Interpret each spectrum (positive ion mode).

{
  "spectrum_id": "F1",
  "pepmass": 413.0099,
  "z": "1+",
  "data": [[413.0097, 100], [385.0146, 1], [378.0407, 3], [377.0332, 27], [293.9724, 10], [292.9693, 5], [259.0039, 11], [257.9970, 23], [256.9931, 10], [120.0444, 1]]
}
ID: Composition C20H12Cl2N3OS+; not identified further. What was isolated is the M+1 isotope of that ion. RT = 250 s

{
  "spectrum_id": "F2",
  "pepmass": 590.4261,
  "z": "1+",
  "data": [[248.2082, 12], [247.2052, 14, "C17H27O+"], [165.0910, 9, "C10H13O2+"], [147.0798, 10, "C10H11O+"], [133.0859, 32], [121.0647, 30, "C8H9O+"], [90.0629, 11], [89.0596, 100], [87.0440, 11, "C4H7O2+"], [85.1012, 22, "C6H13+"]]
}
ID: Tentatively CCCCCCCCCc1ccc(OCCOCCOCCOCCOCCOCCOCCOCCO)cc1 or a related isomer (C31H56O9, [M+NH4]+). Class: Phenol ethers. RT = 229 s.
Possible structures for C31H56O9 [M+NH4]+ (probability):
CCCCCCCCCc1ccc(OCCOCCOCCOCCOCCOCCOCCOCCO)cc1, p=15%
CCCCCCC(C)(C)c1ccc(OCCOCCOCCOCCOCCOCCOCCOCCO)cc1, p=15%
none of these, p=70%

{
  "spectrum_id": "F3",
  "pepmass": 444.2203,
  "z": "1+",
  "data": [[427.2132, 16], [274.1889, 6], [209.0456, 14], [208.0424, 22, "C10H10NO2S+"], [191.0352, 66], [190.0319, 100, "C10H8NOS+"], [179.0351, 8], [178.0318, 11, "C9H8NOS+"], [121.0476, 8], [120.0442, 25, "C7H6NO+"]]
}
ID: Ion C25H34NO4S+, likely [M+H]+ of C25H33NO4S; structure open. This scan alone may not settle the call. RT = 245 s

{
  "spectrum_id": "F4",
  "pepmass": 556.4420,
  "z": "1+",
  "data": [[412.4229, 4], [314.9727, 5], [299.9497, 4], [165.1394, 4], [133.0855, 30, "C6H13O3+"], [90.0630, 22], [89.0597, 100, "C4H9O2+"], [87.0445, 3], [85.1012, 15, "C6H13+"], [76.0851, 3]]
}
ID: Tentatively Octaethylene glycol monododecyl ether, CCCCCCCCCCCCOCCOCCOCCOCCOCCOCCOCCOCCO or a related isomer (C28H58O9, [M+NH4]+). RT = 237 s.
Possible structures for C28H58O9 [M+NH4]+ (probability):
Octaethylene glycol monododecyl ether, CCCCCCCCCCCCOCCOCCOCCOCCOCCOCCOCCOCCO, p=65%
none of these, p=35%

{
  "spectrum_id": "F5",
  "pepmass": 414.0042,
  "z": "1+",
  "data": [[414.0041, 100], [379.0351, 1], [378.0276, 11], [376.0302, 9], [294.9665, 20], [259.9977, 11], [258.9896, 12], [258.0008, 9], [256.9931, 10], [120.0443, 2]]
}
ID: Best ion formula, uncertain: C20H12Cl2N3OS+. What was isolated is the M+2 isotope of that ion. RT = 252 s

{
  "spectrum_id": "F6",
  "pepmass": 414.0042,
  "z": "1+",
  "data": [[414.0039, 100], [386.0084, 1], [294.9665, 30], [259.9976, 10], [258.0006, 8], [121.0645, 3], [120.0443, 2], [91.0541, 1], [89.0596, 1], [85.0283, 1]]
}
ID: Best ion formula, uncertain: C20H12Cl2N3OS+. What was isolated is the M+2 isotope of that ion. RT = 238 s

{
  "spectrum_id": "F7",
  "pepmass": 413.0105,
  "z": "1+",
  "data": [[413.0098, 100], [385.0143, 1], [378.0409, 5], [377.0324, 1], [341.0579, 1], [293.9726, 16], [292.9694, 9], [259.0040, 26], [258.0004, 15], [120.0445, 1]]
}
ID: Composition C20H12Cl2N3OS+; not identified further. What was isolated is the M+1 isotope of that ion. RT = 247 s

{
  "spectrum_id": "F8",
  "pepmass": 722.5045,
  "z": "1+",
  "data": [[291.2310, 10, "C19H31O2+"], [247.2046, 24, "C17H27O+"], [149.0961, 11, "C10H13O+"], [147.0807, 12, "C10H11O+"], [133.0851, 41, "C6H13O3+"], [121.0645, 41, "C8H9O+"], [91.0539, 8, "C7H7+"], [89.0597, 100, "C4H9O2+"], [87.0441, 25, "C4H7O2+"], [85.1011, 10, "C6H13+"]]
}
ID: Tentatively CCCCCCCCCc1ccc(OCCOCCOCCOCCOCCOCCOCCOCCOCCOCCOCCO)cc1 or a related isomer (C37H68O12, [M+NH4]+). RT = 227 s.
Possible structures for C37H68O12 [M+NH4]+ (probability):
CCCCCCCCCc1ccc(OCCOCCOCCOCCOCCOCCOCCOCCOCCOCCOCCO)cc1, p=19%
CCCCCCC(C)(C)c1ccc(OCCOCCOCCOCCOCCOCCOCCOCCOCCOCCOCCO)cc1, p=11%
CCC(C)CCC(CC)c1ccc(OCCOCCOCCOCCOCCOCCOCCOCCOCCOCCOCCO)cc1, p=6%
none of these, p=64%

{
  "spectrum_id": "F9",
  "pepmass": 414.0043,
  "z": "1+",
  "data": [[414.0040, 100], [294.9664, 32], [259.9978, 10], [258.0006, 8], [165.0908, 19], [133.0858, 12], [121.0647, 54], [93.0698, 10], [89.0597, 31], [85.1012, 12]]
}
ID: Best ion formula, uncertain: C20H12Cl2N3OS+. What was isolated is the M+2 isotope of that ion. RT = 233 s

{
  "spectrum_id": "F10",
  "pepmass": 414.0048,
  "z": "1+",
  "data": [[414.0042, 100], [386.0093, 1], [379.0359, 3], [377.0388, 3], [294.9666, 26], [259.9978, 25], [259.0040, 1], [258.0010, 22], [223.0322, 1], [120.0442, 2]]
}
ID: Best ion formula, uncertain: C20H12Cl2N3OS+. What was isolated is the M+2 isotope of that ion. RT = 246 s

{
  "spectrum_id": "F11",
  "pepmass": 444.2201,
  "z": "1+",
  "data": [[427.2123, 18], [274.1879, 6], [209.0455, 5], [208.0425, 9, "C10H10NO2S+"], [191.0351, 69], [190.0319, 100, "C10H8NOS+"], [179.0351, 4], [178.0321, 5, "C9H8NOS+"], [121.0476, 6], [120.0442, 15, "C7H6NO+"]]
}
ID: Ion C25H34NO4S+, likely [M+H]+ of C25H33NO4S; structure open. This scan alone may not settle the call. RT = 242 s

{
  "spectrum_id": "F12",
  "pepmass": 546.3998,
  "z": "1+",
  "data": [[291.2302, 16, "C19H31O2+"], [247.2056, 18, "C17H27O+"], [165.0908, 15, "C10H13O2+"], [149.0959, 17, "C10H13O+"], [135.0804, 20, "C9H11O+"], [133.0858, 43], [121.0646, 71, "C8H9O+"], [93.0699, 14, "C7H9+"], [89.0597, 100], [85.1012, 33, "C6H13+"]]
}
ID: Tentatively CCCCCCCCCc1ccc(OCCOCCOCCOCCOCCOCCOCCO)cc1 or a related isomer (C29H52O8, [M+NH4]+). RT = 232 s.
Possible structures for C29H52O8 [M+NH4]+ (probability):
CCCCCCCCCc1ccc(OCCOCCOCCOCCOCCOCCOCCO)cc1, p=11%
CCCCCCC(C)(C)c1ccc(OCCOCCOCCOCCOCCOCCOCCO)cc1, p=11%
none of these, p=78%

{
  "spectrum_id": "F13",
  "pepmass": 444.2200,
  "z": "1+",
  "data": [[427.2126, 14], [427.0081, 10], [209.0460, 17, "C13H7NO2+•"], [208.0425, 20, "C10H10NO2S+"], [191.0351, 62], [190.0319, 100, "C10H8NOS+"], [179.0349, 7], [178.0320, 12, "C9H8NOS+"], [121.0477, 9], [120.0442, 25, "C7H6NO+"]]
}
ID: Ion C25H34NO4S+, likely [M+H]+ of C25H33NO4S; structure open. This scan alone may not settle the call. RT = 239 s

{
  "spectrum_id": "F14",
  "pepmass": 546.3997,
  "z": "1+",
  "data": [[292.2344, 12], [248.2084, 15], [247.2055, 13, "C17H27O+"], [165.0909, 11, "C10H13O2+"], [133.0858, 34], [122.0684, 15], [121.0646, 45, "C8H9O+"], [90.0629, 16], [89.0597, 100], [85.1013, 22, "C6H13+"]]
}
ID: Tentatively CCCCCCCCCc1ccc(OCCOCCOCCOCCOCCOCCOCCO)cc1 or a related isomer (C29H52O8, [M+NH4]+). RT = 229 s.
Possible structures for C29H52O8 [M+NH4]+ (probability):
CCCCCCCCCc1ccc(OCCOCCOCCOCCOCCOCCOCCO)cc1, p=11%
CCCCCCC(C)(C)c1ccc(OCCOCCOCCOCCOCCOCCOCCO)cc1, p=11%
none of these, p=78%

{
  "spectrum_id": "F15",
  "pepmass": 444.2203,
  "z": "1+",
  "data": [[427.2118, 16], [252.0029, 13], [209.0461, 16, "C13H7NO2+•"], [208.0423, 24, "C10H10NO2S+"], [191.0352, 66], [190.0318, 100, "C10H8NOS+"], [178.0318, 14, "C9H8NOS+"], [163.0210, 6, "C9H7OS+"], [121.0477, 9], [120.0443, 31, "C7H6NO+"]]
}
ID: Ion C25H34NO4S+, likely [M+H]+ of C25H33NO4S; structure open. This scan alone may not settle the call. RT = 236 s

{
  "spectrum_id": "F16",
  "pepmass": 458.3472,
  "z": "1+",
  "data": [[248.2087, 16], [166.0939, 21], [165.0908, 34, "C10H13O2+"], [133.0857, 32], [122.0681, 42], [121.0647, 92, "C8H9O+"], [93.0698, 21, "C7H9+"], [90.0631, 11], [89.0597, 100], [85.1012, 28, "C6H13+"]]
}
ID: Tentatively CCCCCCCCCc1ccc(OCCOCCOCCOCCOCCO)cc1 or a related isomer (C25H44O6, [M+NH4]+). RT = 232 s.
Possible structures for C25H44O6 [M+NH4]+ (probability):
CCCCCCCCCc1ccc(OCCOCCOCCOCCOCCO)cc1, p=16%
CCCCCCC(C)(C)c1ccc(OCCOCCOCCOCCOCCO)cc1, p=13%
none of these, p=71%

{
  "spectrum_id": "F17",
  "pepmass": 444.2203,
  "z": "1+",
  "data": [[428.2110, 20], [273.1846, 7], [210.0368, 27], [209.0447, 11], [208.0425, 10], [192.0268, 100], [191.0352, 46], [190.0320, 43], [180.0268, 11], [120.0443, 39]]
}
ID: Composition C25H34NO4S+; not identified further. This scan alone may not settle the call. RT = 244 s

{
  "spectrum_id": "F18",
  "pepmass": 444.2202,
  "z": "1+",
  "data": [[427.2117, 15], [274.1890, 6], [209.0459, 13], [208.0424, 23, "C10H10NO2S+"], [191.0351, 64], [190.0319, 100, "C10H8NOS+"], [179.0353, 9], [178.0321, 14, "C9H8NOS+"], [121.0479, 11], [120.0443, 29, "C7H6NO+"]]
}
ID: Ion C25H34NO4S+, likely [M+H]+ of C25H33NO4S; structure open. This scan alone may not settle the call. RT = 233 s

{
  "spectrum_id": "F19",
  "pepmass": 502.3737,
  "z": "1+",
  "data": [[292.2352, 11], [248.2091, 16], [220.0436, 14], [165.0910, 17, "C10H13O2+"], [133.0858, 31], [122.0680, 24], [121.0647, 51, "C8H9O+"], [90.0631, 12], [89.0597, 100], [85.1012, 19, "C6H13+"]]
}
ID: Tentatively CCCCCCCCCc1ccc(OCCOCCOCCOCCOCCOCCO)cc1 or a related isomer (C27H48O7, [M+NH4]+). Class: Phenol ethers. RT = 231 s.
Possible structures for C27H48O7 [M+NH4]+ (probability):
CCCCCCCCCc1ccc(OCCOCCOCCOCCOCCOCCO)cc1, p=41%
CCCCCCC(C)(C)c1ccc(OCCOCCOCCOCCOCCOCCO)cc1, p=15%
CCCCCCCCCc1ccccc1OCCOCCOCCOCCOCCOCCO, p=5%
none of these, p=39%

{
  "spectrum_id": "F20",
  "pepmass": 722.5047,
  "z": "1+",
  "data": [[291.2312, 9, "C19H31O2+"], [248.2084, 10], [247.2051, 14, "C17H27O+"], [147.0806, 11, "C10H11O+"], [133.0857, 31, "C6H13O3+"], [121.0646, 24, "C8H9O+"], [90.0629, 14], [89.0597, 100, "C4H9O2+"], [87.0440, 21, "C4H7O2+"], [85.1012, 20, "C6H13+"]]
}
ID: Tentatively CCCCCCCCCc1ccc(OCCOCCOCCOCCOCCOCCOCCOCCOCCOCCOCCO)cc1 or a related isomer (C37H68O12, [M+NH4]+). Class: Phenol ethers. RT = 224 s.
Possible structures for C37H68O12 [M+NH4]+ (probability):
CCCCCCCCCc1ccc(OCCOCCOCCOCCOCCOCCOCCOCCOCCOCCOCCO)cc1, p=34%
CCCCCCC(C)(C)c1ccc(OCCOCCOCCOCCOCCOCCOCCOCCOCCOCCOCCO)cc1, p=9%
CCC(C)CCC(CC)c1ccc(OCCOCCOCCOCCOCCOCCOCCOCCOCCOCCOCCO)cc1, p=4%
none of these, p=53%

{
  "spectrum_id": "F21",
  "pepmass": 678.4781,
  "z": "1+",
  "data": [[291.2323, 7, "C19H31O2+"], [247.2050, 18, "C17H27O+"], [149.0957, 7, "C10H13O+"], [147.0805, 16, "C10H11O+"], [135.0799, 7, "C9H11O+"], [133.0857, 36, "C6H13O3+"], [121.0645, 30, "C8H9O+"], [89.0597, 100, "C4H9O2+"], [87.0439, 20, "C4H7O2+"], [85.1013, 21, "C6H13+"]]
}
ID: Tentatively CCCCCCCCCc1ccc(OCCOCCOCCOCCOCCOCCOCCOCCOCCOCCO)cc1 or a related isomer (C35H64O11, [M+NH4]+). RT = 228 s.
Possible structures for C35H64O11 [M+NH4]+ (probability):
CCCCCCCCCc1ccc(OCCOCCOCCOCCOCCOCCOCCOCCOCCOCCO)cc1, p=9%
CCCCCCC(C)(C)c1ccc(OCCOCCOCCOCCOCCOCCOCCOCCOCCOCCO)cc1, p=9%
CC(C)CC(C)CC(C)c1ccc(OCCOCCOCCOCCOCCOCCOCCOCCOCCOCCO)cc1, p=6%
none of these, p=76%

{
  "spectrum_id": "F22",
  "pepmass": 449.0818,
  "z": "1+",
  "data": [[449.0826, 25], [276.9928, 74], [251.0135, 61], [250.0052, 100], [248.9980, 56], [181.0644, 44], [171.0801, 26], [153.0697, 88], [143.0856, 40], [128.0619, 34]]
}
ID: By mass alone: 143.0856 C11H11+. Candidate ion formulas, none certain: C25H19Cl2N2O2+, score 0.10. RT = 236 s

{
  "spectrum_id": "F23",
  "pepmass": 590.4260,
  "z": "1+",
  "data": [[247.2053, 20, "C17H27O+"], [149.0962, 17, "C10H13O+"], [147.0809, 14, "C10H11O+"], [135.0802, 17, "C9H11O+"], [133.0857, 33], [121.0646, 50, "C8H9O+"], [91.0541, 13, "C7H7+"], [89.0596, 100], [87.0441, 13, "C4H7O2+"], [85.1012, 18, "C6H13+"]]
}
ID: Tentatively CCCCCCCCCc1ccc(OCCOCCOCCOCCOCCOCCOCCOCCO)cc1 or a related isomer (C31H56O9, [M+NH4]+). RT = 231 s.
Possible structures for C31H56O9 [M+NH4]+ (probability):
CCCCCCCCCc1ccc(OCCOCCOCCOCCOCCOCCOCCOCCO)cc1, p=15%
CCCCCCC(C)(C)c1ccc(OCCOCCOCCOCCOCCOCCOCCOCCO)cc1, p=15%
none of these, p=70%

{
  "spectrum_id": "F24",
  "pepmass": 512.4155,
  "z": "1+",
  "data": [[313.0279, 20], [134.0893, 4], [133.0859, 27, "C6H13O3+"], [117.0910, 3], [90.0630, 12], [89.0597, 100, "C4H9O2+"], [87.0440, 3], [86.1044, 3], [85.1012, 22, "C6H13+"]]
}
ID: Tentatively Dodecylheptaglycol, CCCCCCCCCCCCOCCOCCOCCOCCOCCOCCOCCO or a related isomer (C26H54O8, [M+NH4]+). RT = 238 s.
Possible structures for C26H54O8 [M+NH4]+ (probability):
Dodecylheptaglycol, CCCCCCCCCCCCOCCOCCOCCOCCOCCOCCOCCO, p=60%
none of these, p=40%

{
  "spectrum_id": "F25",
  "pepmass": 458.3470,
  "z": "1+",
  "data": [[247.2059, 11, "C17H27O+"], [206.0266, 10], [190.0320, 11], [178.0320, 12], [165.0907, 37, "C10H13O2+"], [133.0857, 29], [121.0646, 100, "C8H9O+"], [93.0699, 14, "C7H9+"], [89.0597, 73], [85.1012, 15, "C6H13+"]]
}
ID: Tentatively CCCCCCCCCc1ccc(OCCOCCOCCOCCOCCO)cc1 or a related isomer (C25H44O6, [M+NH4]+). RT = 235 s.
Possible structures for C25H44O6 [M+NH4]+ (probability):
CCCCCCC(C)(C)c1ccc(OCCOCCOCCOCCOCCO)cc1, p=28%
CCCCCCCCCc1ccc(OCCOCCOCCOCCOCCO)cc1, p=14%
none of these, p=58%

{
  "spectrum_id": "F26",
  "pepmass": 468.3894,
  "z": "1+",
  "data": [[276.9929, 22], [134.0885, 4], [133.0854, 27], [131.0855, 14, "C10H11+"], [91.0545, 3], [90.0632, 20], [89.0596, 100], [85.1013, 20, "C6H13+"]]
}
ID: Ion C24H54NO7+, likely [M+NH4]+ of C24H50O7; structure open. RT = 240 s.
Possible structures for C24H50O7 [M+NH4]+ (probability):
Hexaethylene glycol monododecyl ether, CCCCCCCCCCCCOCCOCCOCCOCCOCCOCCO, p=52%
none of these, p=48%

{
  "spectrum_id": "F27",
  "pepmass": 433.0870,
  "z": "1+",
  "data": [[389.0608, 62, "C18H17N2O4S2+"], [375.0447, 49, "C17H15N2O4S2+"], [276.0212, 66, "C12H8N2O4S+•"], [275.0139, 27, "C9H11N2O4S2+"], [274.0060, 36, "C9H10N2O4S2+•"], [263.0136, 69], [260.9975, 26], [250.0057, 100], [183.0803, 77], [141.0698, 24, "C11H9+"]]
}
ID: Best ion formula, uncertain: C20H21N2O5S2+. This scan alone may not settle the call. RT = 246 s

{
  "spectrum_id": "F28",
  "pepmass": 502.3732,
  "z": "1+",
  "data": [[291.2311, 6], [247.2049, 13, "C17H27O+"], [165.0910, 26, "C10H13O2+"], [147.0799, 17, "C10H11O+"], [135.0802, 15, "C9H11O+"], [133.0858, 38], [121.0646, 88, "C8H9O+"], [93.0699, 13, "C7H9+"], [89.0596, 100], [85.1013, 16, "C6H13+"]]
}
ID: Tentatively CCCCCCCCCc1ccc(OCCOCCOCCOCCOCCOCCO)cc1 or a related isomer (C27H48O7, [M+NH4]+). Class: Phenol ethers. RT = 233 s.
Possible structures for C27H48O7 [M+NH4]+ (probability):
CCCCCCCCCc1ccc(OCCOCCOCCOCCOCCOCCO)cc1, p=41%
CCCCCCC(C)(C)c1ccc(OCCOCCOCCOCCOCCOCCO)cc1, p=15%
CCCCCCCCCc1ccccc1OCCOCCOCCOCCOCCOCCO, p=5%
none of these, p=39%

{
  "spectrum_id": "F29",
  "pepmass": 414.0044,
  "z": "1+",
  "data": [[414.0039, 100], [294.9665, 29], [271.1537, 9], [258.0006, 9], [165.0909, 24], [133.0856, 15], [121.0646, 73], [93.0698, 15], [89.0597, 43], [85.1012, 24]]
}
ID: Best ion formula, uncertain: C20H12Cl2N3OS+. What was isolated is the M+2 isotope of that ion. RT = 231 s

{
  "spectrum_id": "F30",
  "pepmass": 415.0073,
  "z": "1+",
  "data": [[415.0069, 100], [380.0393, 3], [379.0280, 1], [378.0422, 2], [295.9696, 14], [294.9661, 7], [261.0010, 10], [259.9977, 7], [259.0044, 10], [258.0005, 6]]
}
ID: Candidate ion formulas, none certain: C14H11N2O11S+, score 0.10. RT = 247 s

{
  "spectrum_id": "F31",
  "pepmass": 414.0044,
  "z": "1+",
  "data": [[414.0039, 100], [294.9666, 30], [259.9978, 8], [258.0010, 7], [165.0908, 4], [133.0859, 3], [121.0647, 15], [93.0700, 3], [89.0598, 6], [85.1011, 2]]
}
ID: Best ion formula, uncertain: C20H12Cl2N3OS+. What was isolated is the M+2 isotope of that ion. RT = 236 s

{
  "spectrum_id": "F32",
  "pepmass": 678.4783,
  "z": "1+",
  "data": [[292.2339, 8], [248.2090, 14], [247.2050, 19, "C17H27O+"], [147.0803, 8, "C10H11O+"], [133.0858, 30, "C6H13O3+"], [121.0647, 22, "C8H9O+"], [90.0630, 14], [89.0597, 100, "C4H9O2+"], [87.0440, 25, "C4H7O2+"], [85.1012, 24, "C6H13+"]]
}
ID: Tentatively CCCCCCCCCc1ccc(OCCOCCOCCOCCOCCOCCOCCOCCOCCOCCO)cc1 or a related isomer (C35H64O11, [M+NH4]+). RT = 226 s.
Possible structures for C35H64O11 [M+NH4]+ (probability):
CCCCCCCCCc1ccc(OCCOCCOCCOCCOCCOCCOCCOCCOCCOCCO)cc1, p=9%
CCCCCCC(C)(C)c1ccc(OCCOCCOCCOCCOCCOCCOCCOCCOCCOCCO)cc1, p=9%
CC(C)CC(C)CC(C)c1ccc(OCCOCCOCCOCCOCCOCCOCCOCCOCCOCCO)cc1, p=6%
none of these, p=76%

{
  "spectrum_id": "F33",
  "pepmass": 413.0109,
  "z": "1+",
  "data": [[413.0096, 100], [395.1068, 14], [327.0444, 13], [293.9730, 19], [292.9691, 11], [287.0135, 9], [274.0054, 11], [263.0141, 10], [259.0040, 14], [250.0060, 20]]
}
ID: Ion C20H12Cl2N3OS+, likely [M+H]+ of C20H11Cl2N3OS; structure open. Class: Quinolines and derivatives. What was isolated is the M+1 isotope of that ion. RT = 244 s

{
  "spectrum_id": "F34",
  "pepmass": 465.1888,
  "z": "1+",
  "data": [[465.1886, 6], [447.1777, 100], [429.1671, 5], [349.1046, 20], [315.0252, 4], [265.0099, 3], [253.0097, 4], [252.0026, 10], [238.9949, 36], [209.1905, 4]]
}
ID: Mass differences fit H2O to 447.1777. Candidate ion formulas, none certain: C25H30NaO7+, score 0.62; C22H34KO8+, score 0.09; C21H34ClO9+, score 0.08. Top candidate: [M+Na]+ of C25H30O7. If C25H30NaO7+: fragment formulas: 447.1777 C25H28NaO6+, 349.1046 C19H18NaO5+, 209.1905 C14H25O+. RT = 251 s

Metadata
Sample origin: Pseudomonas
Instrument: Q Exactive
Study design: Bioactivity-guided fractionation of a crude Pseudomonas extract. The extract was separated by solid-phase extraction steps and numbered fractions, which were analysed by LC-MS/MS.
Fraction: 21
Method: collision energy 40
Study: Fractions Pseudomonas
MassIVE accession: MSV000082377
